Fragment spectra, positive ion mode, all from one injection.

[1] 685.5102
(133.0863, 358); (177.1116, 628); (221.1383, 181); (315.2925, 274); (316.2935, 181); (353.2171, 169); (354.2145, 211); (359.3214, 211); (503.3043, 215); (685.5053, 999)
Best ion formula, uncertain: C35H73O12+. (p = 0.58). tR 401 s.
Structure candidates for C35H72O12 [M+H]+, most likely first: CCCCCCCCCCCCCOCCOCCOCCOCCOCCOCCOCCOCCOCCOCCOCCO (0.12); CC(C)CCCCCCCCCCOCCOCCOCCOCCOCCOCCOCCOCCOCCOCCOCCO (0.04); none of these (0.84)
Fragment ions: 133.0863 C6H13O3+; 177.1116 C8H17O4+; 221.1383 C10H21O5+; 353.2171 C16H33O8+; 503.3043 C22H47O12+; 685.5053 precursor

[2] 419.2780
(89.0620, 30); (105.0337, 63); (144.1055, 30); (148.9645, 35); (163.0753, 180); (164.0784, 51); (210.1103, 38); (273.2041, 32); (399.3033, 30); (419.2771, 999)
Composition C23H40NaO5+; not identified further. Another ion of the same compound would help confirm this. tR 387 s.

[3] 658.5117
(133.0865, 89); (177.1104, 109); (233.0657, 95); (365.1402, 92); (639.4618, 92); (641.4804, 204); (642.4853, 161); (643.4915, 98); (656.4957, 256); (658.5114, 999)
Composition C33H72NO11+; not identified further. This scan alone may not settle the call. tR 390 s.

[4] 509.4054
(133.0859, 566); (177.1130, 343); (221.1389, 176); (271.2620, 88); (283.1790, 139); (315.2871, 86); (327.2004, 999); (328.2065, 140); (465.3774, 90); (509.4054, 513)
Ion C27H57O8+, likely [M+H]+ of C27H56O8; structure open. This scan alone may not settle the call. (p = 0.78). tR 405 s.
Structure candidates for C27H56O8 [M+H]+, most likely first: CCCCCCCCCCCCCOCCOCCOCCOCCOCCOCCOCCO (0.20); CC(C)CCCCCCCCCCOCCOCCOCCOCCOCCOCCOCCO (0.08); none of these (0.72)
Fragment ions: 271.2620 C17H35O2+; 315.2871 C19H39O3+; 327.2004 C14H31O8+; 465.3774 C25H53O7+ loss of C2H4O; 509.4054 precursor

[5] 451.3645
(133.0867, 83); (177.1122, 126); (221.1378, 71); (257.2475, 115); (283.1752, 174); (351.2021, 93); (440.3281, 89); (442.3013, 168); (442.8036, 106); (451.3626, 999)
Composition C24H51O7+; not identified further. This scan alone may not settle the call. tR 399 s.

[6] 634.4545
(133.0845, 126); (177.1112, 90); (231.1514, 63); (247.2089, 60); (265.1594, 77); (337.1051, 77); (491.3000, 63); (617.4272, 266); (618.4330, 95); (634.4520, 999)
Best ion formula, uncertain: C33H64NO10+. (p = 0.90). tR 385 s.
Fragment ions: 133.0845 C6H13O3+; 177.1112 C8H17O4+; 265.1594 C19H21O+; 617.4272 C33H61O10+ loss of NH3; 634.4520 precursor

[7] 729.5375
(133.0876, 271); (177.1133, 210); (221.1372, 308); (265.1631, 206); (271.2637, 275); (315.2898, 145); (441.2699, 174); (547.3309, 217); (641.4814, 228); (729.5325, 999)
Best ion formula, uncertain: C37H77O13+. (p = 0.58). tR 401 s.
Fragment ions: 221.1372 C10H21O5+; 265.1631 C12H25O6+; 271.2637 C17H35O2+; 315.2898 C19H39O3+; 441.2699 C20H41O10+; 547.3309 C24H51O13+; 641.4814 C33H69O11+ loss of C4H8O2; 729.5325 precursor

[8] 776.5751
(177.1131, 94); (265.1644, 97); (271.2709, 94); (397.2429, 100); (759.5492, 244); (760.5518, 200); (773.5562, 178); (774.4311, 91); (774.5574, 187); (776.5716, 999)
Best ion formula, uncertain: C38H82NO14+. Another ion of the same compound would help confirm this. tR 394 s.

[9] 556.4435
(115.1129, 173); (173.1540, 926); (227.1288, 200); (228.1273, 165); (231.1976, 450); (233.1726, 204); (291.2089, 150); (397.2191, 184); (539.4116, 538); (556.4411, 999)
Best ion formula, uncertain: C28H62NO9+. This scan alone may not settle the call. (p = 0.69). tR 379 s.
Fragment ions: 115.1129 C7H15O+; 173.1540 C10H21O2+; 233.1726 C12H25O4+; 291.2089 C22H27+; 539.4116 C28H59O9+ loss of NH3; 556.4411 precursor

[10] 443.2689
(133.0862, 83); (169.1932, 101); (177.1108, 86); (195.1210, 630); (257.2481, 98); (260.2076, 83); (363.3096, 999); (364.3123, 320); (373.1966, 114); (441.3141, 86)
Ion C20H43O8S+, likely [M+H]+ of C20H42O8S; structure open. This scan alone may not settle the call. (p = 0.73). tR 377 s.
Structure candidates for C20H42O8S [M+H]+, most likely first: CCCCCCCCCCCCOCCOCCOCCOCCOS(=O)(=O)O (0.41); none of these (0.59)
Fragment ions: 133.0862 C6H13O3+; 169.1932 C12H25+; 177.1108 C8H17O4+; 257.2481 C16H33O2+; 363.3096 C20H43O5+ loss of SO3

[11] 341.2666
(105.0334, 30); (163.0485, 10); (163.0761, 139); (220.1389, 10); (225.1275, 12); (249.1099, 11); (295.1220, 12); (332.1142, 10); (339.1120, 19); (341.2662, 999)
Best ion formula, uncertain: C20H37O4+. Another ion of the same compound would help confirm this. (p = 0.53). tR 400 s.
Fragment ions: 105.0334 C7H5O+; 163.0761 C10H11O2+; 341.2662 precursor

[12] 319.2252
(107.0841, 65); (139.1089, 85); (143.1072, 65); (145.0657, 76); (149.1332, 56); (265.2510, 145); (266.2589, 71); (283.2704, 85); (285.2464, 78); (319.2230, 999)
Composition C18H32NaO3+; not identified further. Another ion of the same compound would help confirm this. tR 383 s.

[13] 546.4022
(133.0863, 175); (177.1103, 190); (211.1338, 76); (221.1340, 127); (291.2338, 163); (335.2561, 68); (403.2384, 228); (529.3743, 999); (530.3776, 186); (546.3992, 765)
Ion C29H56NO8+, likely [M+NH4]+ of C29H52O8; structure open. This scan alone may not settle the call. (p = 0.80). tR 386 s.
Structure candidates for C29H52O8 [M+NH4]+, most likely first: CCCCCCC(C)(C)c1ccc(OCCOCCOCCOCCOCCOCCOCCO)cc1 (0.06); CCCCCCCCCc1ccc(OCCOCCOCCOCCOCCOCCOCCO)cc1 (0.04); none of these (0.90)
Fragment ions: 529.3743 C29H53O8+ loss of NH3; 546.3992 precursor

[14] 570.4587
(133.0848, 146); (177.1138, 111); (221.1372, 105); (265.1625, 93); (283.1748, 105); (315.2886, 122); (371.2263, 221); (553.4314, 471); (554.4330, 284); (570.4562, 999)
Best ion formula, uncertain: C29H64NO9+. This scan alone may not settle the call. (p = 0.86). tR 394 s.
Fragment ions: 133.0848 C6H13O3+; 221.1372 C10H21O5+; 265.1625 C12H25O6+; 283.1748 C12H27O7+; 371.2263 C16H35O9+; 553.4314 C29H61O9+ loss of NH3; 570.4562 precursor

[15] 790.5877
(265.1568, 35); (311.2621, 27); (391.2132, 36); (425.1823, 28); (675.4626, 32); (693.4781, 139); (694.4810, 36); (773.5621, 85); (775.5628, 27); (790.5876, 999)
Best ion formula, uncertain: C39H84NO14+. This scan alone may not settle the call. tR 397 s.

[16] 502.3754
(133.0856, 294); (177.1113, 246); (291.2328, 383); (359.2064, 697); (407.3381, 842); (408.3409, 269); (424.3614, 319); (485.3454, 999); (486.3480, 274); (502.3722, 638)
Best ion formula, uncertain: C27H52NO7+. This scan alone may not settle the call. (p = 0.89). tR 387 s.
Fragment ions: 359.2064 C18H31O7+; 485.3454 C27H49O7+ loss of NH3; 502.3722 precursor

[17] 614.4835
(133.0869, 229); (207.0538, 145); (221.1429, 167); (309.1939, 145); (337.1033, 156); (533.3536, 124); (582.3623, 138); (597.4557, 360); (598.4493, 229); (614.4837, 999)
Composition C31H68NO10+; not identified further. This scan alone may not settle the call. tR 392 s.

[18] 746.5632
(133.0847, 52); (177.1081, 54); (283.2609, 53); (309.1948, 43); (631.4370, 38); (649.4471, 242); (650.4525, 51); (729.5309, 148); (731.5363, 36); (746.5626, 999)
Best ion formula, uncertain: C37H80NO13+. This scan alone may not settle the call. tR 396 s.

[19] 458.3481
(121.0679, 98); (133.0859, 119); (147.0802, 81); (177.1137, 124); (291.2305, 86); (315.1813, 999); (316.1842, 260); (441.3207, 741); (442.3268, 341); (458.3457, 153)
[M+NH4]+ of C25H44O6; a weak lead is CCCCCCC(C)(C)c1ccc(OCCOCCOCCOCCOCCO)cc1 or something close to it. Class: Benzene and substituted derivatives. (p = 0.51). tR 387 s.
Structure candidates for C25H44O6 [M+NH4]+, most likely first: CCCCCCC(C)(C)c1ccc(OCCOCCOCCOCCOCCO)cc1 (0.42); CCCCCCCCCc1ccc(OCCOCCOCCOCCOCCO)cc1 (0.06); CCCCCC(C)(CC)c1ccc(OCCOCCOCCOCCOCCO)cc1 (0.04); none of these (0.48)
Fragment ions: 147.0802 C10H11O+; 315.1813 C16H27O6+; 441.3207 C25H45O6+ loss of NH3; 458.3457 precursor

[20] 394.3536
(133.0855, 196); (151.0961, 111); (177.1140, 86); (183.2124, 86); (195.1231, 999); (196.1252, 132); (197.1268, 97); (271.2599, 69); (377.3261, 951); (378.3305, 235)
Ion C21H48NO5+, likely [M+NH4]+ of C21H44O5; structure open. (p = 0.77). tR 402 s.
Structure candidates for C21H44O5 [M+NH4]+, most likely first: 2-[2-[2-(2-tridecoxyethoxy)ethoxy]ethoxy]ethanol, CCCCCCCCCCCCCOCCOCCOCCOCCO (0.10); none of these (0.90)
Fragment ions: 151.0961 C6H15O4+; 195.1231 C8H19O5+; 377.3261 C21H45O5+ loss of NH3

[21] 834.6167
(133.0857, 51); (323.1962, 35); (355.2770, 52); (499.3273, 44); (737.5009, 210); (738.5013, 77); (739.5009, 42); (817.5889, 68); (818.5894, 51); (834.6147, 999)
Best ion formula, uncertain: C41H88NO15+. This scan alone may not settle the call. tR 396 s.

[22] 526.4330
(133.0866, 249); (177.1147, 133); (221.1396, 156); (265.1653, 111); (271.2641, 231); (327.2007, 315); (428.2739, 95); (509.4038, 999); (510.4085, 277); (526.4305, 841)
Best ion formula, uncertain: C27H60NO8+. This scan alone may not settle the call. (p = 0.67). tR 394 s.
Structure candidates for C27H56O8 [M+NH4]+, most likely first: CCCCCCCCCCCCCOCCOCCOCCOCCOCCOCCOCCO (0.14); CC(C)CCCCCCCCCCOCCOCCOCCOCCOCCOCCOCCO (0.10); none of these (0.76)
Fragment ions: 271.2641 C17H35O2+; 327.2007 C14H31O8+; 509.4038 C27H57O8+ loss of NH3; 526.4305 precursor

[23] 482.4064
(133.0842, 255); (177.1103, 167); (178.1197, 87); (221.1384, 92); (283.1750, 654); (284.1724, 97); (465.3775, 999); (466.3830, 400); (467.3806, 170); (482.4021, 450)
Ion C25H56NO7+, likely [M+NH4]+ of C25H52O7; structure open. This scan alone may not settle the call. (p = 0.75). tR 395 s.
Structure candidates for C25H52O7 [M+NH4]+, most likely first: CCCCCCCCCCCCCOCCOCCOCCOCCOCCOCCO (0.24); CC(C)CCCCCCCCCCOCCOCCOCCOCCOCCOCCO (0.11); none of these (0.65)
Fragment ions: 283.1750 C12H27O7+; 465.3775 C25H53O7+ loss of NH3; 482.4021 precursor

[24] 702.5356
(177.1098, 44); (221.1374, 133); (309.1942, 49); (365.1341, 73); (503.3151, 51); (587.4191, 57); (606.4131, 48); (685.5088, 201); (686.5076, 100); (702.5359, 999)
Best ion formula, uncertain: C35H76NO12+. This scan alone may not settle the call. tR 393 s.

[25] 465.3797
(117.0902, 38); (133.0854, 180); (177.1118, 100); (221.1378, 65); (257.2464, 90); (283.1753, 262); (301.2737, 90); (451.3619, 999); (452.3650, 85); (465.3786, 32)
Best ion formula, uncertain: C25H53O7+. This scan alone may not settle the call. (p = 0.73). tR 399 s.
Structure candidates for C25H52O7 [M+H]+, most likely first: CCCCCCCCCCCCCOCCOCCOCCOCCOCCOCCO (0.22); CCCCCCCCC(CCCC)OCCOCCOCCOCCOCCOCCO (0.06); CCCCCCCC(CCCCC)OCCOCCOCCOCCOCCOCCO (0.05); CCCCCCC(CCCCC)COCCOCCOCCOCCOCCOCCO (0.03); CC(C)CCCCCCCCCCOCCOCCOCCOCCOCCOCCO (0.03); none of these (0.61)
Fragment ions: 257.2464 C16H33O2+; 283.1753 C12H27O7+; 301.2737 C18H37O3+; 451.3619 C24H51O7+ loss of CH2; 465.3786 precursor

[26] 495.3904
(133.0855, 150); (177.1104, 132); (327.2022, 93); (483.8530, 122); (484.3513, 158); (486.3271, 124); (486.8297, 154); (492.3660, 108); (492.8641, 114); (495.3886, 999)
Best ion formula, uncertain: C26H55O8+. tR 397 s.

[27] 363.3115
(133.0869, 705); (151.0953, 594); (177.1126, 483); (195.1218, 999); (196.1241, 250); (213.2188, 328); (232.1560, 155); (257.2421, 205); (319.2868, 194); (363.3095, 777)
[M+H]+ of C20H42O5; a weak lead is 3,6,9,12-Tetraoxatetracosan-1-ol, CCCCCCCCCCCCOCCOCCOCCOCCO or something close to it. Class: Organooxygen compounds. (p = 0.56). tR 398 s.
Structure candidates for C20H42O5 [M+H]+, most likely first: 3,6,9,12-Tetraoxatetracosan-1-ol, CCCCCCCCCCCCOCCOCCOCCOCCO (0.56); 2-[2-[2-[2-(3-methylundecoxy)ethoxy]ethoxy]ethoxy]ethanol, CCCCCCCCC(C)CCOCCOCCOCCOCCO (0.04); 2-[2-[2-[2-(5-methylundecoxy)ethoxy]ethoxy]ethoxy]ethanol, CCCCCCC(C)CCCCOCCOCCOCCOCCO (0.04); none of these (0.36)
Fragment ions: 151.0953 C6H15O4+; 195.1218 C8H19O5+; 213.2188 C14H29O+; 363.3095 precursor

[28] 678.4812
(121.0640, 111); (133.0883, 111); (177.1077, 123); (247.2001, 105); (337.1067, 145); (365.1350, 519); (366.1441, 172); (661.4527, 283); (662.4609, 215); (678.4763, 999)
Best ion formula, uncertain: C35H68NO11+. tR 384 s.

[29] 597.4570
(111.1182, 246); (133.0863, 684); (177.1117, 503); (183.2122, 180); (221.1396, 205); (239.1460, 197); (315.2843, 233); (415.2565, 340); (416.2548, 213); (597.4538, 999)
Best ion formula, uncertain: C31H65O10+. Class: Organooxygen compounds. (p = 0.60). tR 404 s.
Structure candidates for C31H64O10 [M+H]+, most likely first: CCCCCCCCCCCCCOCCOCCOCCOCCOCCOCCOCCOCCOCCO (0.08); COCCCCCCC(OC)C(CCCCCCCCOCCOCCOCCOCCOCCOCCO)OC (0.04); CCCCCCCC(CCCCC)OCCOCCOCCOCCOCCOCCOCCOCCOCCO (0.04); none of these (0.84)
Fragment ions: 133.0863 C6H13O3+; 177.1117 C8H17O4+; 221.1396 C10H21O5+; 239.1460 C10H23O6+; 315.2843 C19H39O3+; 597.4538 precursor

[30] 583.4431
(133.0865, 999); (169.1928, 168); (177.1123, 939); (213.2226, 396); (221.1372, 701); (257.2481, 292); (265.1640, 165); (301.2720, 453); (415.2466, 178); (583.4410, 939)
[M+H]+ of C30H62O10; a weak lead is Polidocanol, CCCCCCCCCCCCOCCOCCOCCOCCOCCOCCOCCOCCOCCO or something close to it. This scan alone may not settle the call. (p = 0.51). tR 396 s.
Structure candidates for C30H62O10 [M+H]+, most likely first: Polidocanol, CCCCCCCCCCCCOCCOCCOCCOCCOCCOCCOCCOCCOCCO (0.51); none of these (0.49)
Fragment ions: 133.0865 C6H13O3+; 169.1928 C12H25+; 177.1123 C8H17O4+; 213.2226 C14H29O+; 221.1372 C10H21O5+; 257.2481 C16H33O2+; 265.1640 C12H25O6+; 301.2720 C18H37O3+; 415.2466 C18H39O10+; 583.4410 precursor

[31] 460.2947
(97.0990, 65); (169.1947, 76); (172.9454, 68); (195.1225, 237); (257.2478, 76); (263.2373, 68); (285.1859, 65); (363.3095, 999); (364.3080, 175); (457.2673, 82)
[M+NH4]+ of C20H42O8S; a weak lead is CCCCCCCCCCCCOCCOCCOCCOCCOS(=O)(=O)O or something close to it. This scan alone may not settle the call. (p = 0.57). tR 378 s.
Structure candidates for C20H42O8S [M+NH4]+, most likely first: CCCCCCCCCCCCOCCOCCOCCOCCOS(=O)(=O)O (0.57); none of these (0.43)
Fragment ions: 97.0990 C7H13+; 169.1947 C12H25+; 195.1225 C8H19O5+; 257.2478 C16H33O2+; 263.2373 C18H31O+; 363.3095 C20H43O5+ loss of H3NO3S; 364.3080 C19H42NO5+ loss of CH4O3S

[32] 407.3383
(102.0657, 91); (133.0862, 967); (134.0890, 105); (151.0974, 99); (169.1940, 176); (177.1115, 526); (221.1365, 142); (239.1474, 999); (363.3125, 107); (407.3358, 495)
[M+H]+ of C22H46O6; a weak lead is Laureth-5, CCCCCCCCCCCCOCCOCCOCCOCCOCCO or something close to it. (p = 0.52). tR 399 s.
Structure candidates for C22H46O6 [M+H]+, most likely first: Laureth-5, CCCCCCCCCCCCOCCOCCOCCOCCOCCO (0.52); CCCCCCC(C)CCCCOCCOCCOCCOCCOCCO (0.06); CCCCCCCCC(C)CCOCCOCCOCCOCCOCCO (0.06); none of these (0.36)
Fragment ions: 151.0974 C6H15O4+; 169.1940 C12H25+; 239.1474 C10H23O6+; 363.3125 C20H43O5+ loss of C2H4O; 407.3358 precursor

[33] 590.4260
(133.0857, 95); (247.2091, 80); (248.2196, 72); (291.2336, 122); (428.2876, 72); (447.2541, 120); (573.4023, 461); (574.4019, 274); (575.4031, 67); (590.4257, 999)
Ion C31H60NO9+, likely [M+NH4]+ of C31H56O9; structure open. This scan alone may not settle the call. (p = 0.91). tR 385 s.
Structure candidates for C31H56O9 [M+NH4]+, most likely first: CCCCCCCCCc1ccc(OCCOCCOCCOCCOCCOCCOCCOCCO)cc1 (0.47); CCCCCCC(C)(C)c1ccc(OCCOCCOCCOCCOCCOCCOCCOCCO)cc1 (0.03); none of these (0.50)
Fragment ions: 248.2196 C13H30NO3+; 291.2336 C19H31O2+; 428.2876 C19H42NO9+; 447.2541 C22H39O9+; 573.4023 C31H57O9+ loss of NH3; 590.4257 precursor

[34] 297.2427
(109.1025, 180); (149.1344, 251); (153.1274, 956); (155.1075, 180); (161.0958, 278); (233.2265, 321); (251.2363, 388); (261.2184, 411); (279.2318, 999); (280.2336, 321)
Ion C18H33O3+, likely [M+H]+ of C18H32O3; structure open. (p = 0.74). tR 384 s.
Fragment ions: 109.1025 C8H13+; 153.1274 C10H17O+; 155.1075 C9H15O2+; 161.0958 C11H13O+; 233.2265 C17H29+ loss of CH2O2 + H2O; 251.2363 C17H31O+ loss of CH2O2; 261.2184 C18H29O+ loss of 2 H2O; 279.2318 C18H31O2+ loss of H2O

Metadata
Organism: Homo sapiens
MS platform: maXis
Study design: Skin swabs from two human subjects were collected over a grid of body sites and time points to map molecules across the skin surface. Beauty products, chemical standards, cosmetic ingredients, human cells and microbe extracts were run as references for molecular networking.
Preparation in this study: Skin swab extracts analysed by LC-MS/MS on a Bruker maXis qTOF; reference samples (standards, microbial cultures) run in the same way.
Sample: material: skin swab
Data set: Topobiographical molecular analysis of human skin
